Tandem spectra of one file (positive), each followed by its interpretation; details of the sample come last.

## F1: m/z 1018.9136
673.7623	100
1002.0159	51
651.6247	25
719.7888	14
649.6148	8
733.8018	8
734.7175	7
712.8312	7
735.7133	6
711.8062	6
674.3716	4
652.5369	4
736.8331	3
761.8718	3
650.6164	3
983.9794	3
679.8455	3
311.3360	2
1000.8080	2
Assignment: Tentative composition C67H120NO5+. This scan alone may not settle the call. tR 73.3 min.

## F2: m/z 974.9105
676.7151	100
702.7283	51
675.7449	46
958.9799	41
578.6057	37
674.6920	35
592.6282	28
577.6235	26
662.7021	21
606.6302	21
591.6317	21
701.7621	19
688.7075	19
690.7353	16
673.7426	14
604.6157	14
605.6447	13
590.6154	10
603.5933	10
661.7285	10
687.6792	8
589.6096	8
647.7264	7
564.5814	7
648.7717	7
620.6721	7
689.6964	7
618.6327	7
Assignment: Tentative composition C62H120NO6+. tR 73.3 min.

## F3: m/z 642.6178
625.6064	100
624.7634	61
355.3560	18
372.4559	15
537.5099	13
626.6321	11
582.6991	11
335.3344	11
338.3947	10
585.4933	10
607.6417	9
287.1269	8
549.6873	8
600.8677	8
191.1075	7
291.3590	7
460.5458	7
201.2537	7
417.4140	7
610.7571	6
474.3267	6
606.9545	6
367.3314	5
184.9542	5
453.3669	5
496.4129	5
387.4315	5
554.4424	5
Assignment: Tentative composition C43H80NO2+. tR 73.4 min.

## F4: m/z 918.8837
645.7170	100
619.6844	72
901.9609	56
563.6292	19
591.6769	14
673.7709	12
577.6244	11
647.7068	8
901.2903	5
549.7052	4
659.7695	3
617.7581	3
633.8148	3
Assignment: Tentative composition C59H116NO5+. This scan alone may not settle the call. tR 73.4 min.

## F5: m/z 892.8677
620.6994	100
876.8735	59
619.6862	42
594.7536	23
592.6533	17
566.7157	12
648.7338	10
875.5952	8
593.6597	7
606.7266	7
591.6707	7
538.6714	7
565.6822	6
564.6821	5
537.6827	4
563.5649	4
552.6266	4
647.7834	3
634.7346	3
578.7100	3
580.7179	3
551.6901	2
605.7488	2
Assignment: Tentative composition C57H114NO5+. This scan alone may not settle the call. tR 73.4 min.

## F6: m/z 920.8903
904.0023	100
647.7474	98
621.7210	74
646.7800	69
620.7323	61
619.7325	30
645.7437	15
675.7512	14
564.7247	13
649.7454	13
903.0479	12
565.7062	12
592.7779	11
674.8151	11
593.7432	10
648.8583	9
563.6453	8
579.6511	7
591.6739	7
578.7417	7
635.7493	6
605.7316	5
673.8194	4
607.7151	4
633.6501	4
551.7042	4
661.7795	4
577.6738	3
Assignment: Tentative composition C59H116NO5+. What was isolated is the M+2 isotope of that ion. tR 73.5 min.

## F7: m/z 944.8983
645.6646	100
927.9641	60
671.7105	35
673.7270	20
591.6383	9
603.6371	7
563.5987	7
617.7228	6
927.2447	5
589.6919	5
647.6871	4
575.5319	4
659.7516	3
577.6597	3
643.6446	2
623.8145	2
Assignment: Tentative composition C61H118NO5+. This scan alone may not settle the call. tR 73.5 min.

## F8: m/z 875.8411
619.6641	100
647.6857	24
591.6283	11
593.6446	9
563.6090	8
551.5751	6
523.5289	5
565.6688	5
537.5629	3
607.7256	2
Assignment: Tentative composition C57H111O5+. This scan alone may not settle the call. tR 73.6 min.

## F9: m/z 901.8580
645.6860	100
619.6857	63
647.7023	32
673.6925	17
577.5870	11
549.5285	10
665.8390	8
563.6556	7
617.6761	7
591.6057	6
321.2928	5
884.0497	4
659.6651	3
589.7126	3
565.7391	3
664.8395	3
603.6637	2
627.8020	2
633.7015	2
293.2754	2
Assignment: Composition C59H113O5+; not identified further. This scan alone may not settle the call. tR 73.6 min.

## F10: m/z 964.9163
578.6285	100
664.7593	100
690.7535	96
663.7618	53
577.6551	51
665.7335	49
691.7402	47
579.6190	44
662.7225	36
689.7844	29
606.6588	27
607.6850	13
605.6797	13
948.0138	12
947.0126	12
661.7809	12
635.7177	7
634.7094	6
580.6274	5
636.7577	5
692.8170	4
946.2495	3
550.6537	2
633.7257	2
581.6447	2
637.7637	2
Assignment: Tentative composition C61H120NO6+. What was isolated is the M+2 isotope of that ion. tR 73.6 min.

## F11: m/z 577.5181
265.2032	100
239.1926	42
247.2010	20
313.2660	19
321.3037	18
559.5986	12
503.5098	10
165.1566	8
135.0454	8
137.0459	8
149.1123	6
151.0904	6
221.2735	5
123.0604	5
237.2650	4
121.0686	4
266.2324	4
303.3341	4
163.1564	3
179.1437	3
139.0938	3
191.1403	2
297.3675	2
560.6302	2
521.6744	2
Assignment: Tentative composition C37H69O4+. This scan alone may not settle the call. Much of the strong signal is not assigned to this ion. tR 73.6 min.

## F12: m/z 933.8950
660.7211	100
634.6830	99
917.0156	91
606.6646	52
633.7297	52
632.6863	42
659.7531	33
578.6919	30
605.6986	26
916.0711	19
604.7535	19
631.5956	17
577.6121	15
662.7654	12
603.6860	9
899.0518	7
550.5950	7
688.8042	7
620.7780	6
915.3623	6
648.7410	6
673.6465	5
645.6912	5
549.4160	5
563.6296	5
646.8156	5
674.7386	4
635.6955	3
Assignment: Tentative composition C59H117N2O5+. This scan alone may not settle the call. tR 73.7 min.

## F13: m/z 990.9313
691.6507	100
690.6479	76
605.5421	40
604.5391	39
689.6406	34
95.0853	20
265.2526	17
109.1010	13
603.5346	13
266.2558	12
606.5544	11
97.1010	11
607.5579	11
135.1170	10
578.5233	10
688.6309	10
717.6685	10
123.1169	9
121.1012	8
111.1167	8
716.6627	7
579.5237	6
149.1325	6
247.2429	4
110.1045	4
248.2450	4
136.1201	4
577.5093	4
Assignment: Tentative composition C63H122NO6+. What was isolated is the M+2 isotope of that ion. tR 73.7 min.

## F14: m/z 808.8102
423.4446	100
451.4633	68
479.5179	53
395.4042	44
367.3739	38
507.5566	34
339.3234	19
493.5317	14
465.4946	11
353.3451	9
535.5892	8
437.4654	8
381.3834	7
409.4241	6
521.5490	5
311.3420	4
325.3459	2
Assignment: Tentative composition C52H106NO4+. This scan alone may not settle the call. tR 73.7 min.

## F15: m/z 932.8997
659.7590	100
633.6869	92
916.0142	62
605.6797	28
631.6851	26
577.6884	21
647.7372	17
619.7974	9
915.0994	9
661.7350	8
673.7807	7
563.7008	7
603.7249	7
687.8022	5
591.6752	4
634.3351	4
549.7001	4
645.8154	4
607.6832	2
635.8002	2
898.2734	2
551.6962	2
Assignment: Composition C60H118NO5+; not identified further. This scan alone may not settle the call. tR 73.7 min.

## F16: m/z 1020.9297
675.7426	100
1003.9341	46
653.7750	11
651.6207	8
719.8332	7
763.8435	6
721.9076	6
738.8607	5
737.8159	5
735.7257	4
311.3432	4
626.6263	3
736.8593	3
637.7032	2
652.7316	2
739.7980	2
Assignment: Tentative composition C67H122NO5+. This scan alone may not settle the call. tR 73.8 min.

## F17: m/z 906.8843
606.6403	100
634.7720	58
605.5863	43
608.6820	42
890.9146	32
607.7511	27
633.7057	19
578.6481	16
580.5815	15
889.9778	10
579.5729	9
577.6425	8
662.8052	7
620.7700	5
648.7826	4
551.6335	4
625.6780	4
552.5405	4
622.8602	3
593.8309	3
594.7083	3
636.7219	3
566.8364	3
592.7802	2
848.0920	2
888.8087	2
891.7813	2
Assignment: Tentative composition C58H116NO5+. tR 73.8 min.

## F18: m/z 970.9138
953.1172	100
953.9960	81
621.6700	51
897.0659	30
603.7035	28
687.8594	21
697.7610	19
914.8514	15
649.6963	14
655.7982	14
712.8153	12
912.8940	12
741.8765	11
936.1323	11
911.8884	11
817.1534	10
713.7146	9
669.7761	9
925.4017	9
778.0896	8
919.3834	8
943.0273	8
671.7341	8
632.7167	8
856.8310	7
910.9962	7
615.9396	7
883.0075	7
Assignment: Tentative composition C63H120NO5+. This scan alone may not settle the call. tR 73.9 min.

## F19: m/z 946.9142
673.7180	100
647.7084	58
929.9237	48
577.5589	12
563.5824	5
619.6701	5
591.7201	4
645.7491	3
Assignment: Tentative composition C61H120NO5+. This scan alone may not settle the call. tR 73.9 min.

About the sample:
Source: Homo sapiens
Mass spectrometer: LTQ Orbitrap Velos
Run details: treatment: MERS-CoV delta35 mutant infection; time: 12 hours; method: lipidomics, positive mode; material: Calu-3 2B4 cells
Study: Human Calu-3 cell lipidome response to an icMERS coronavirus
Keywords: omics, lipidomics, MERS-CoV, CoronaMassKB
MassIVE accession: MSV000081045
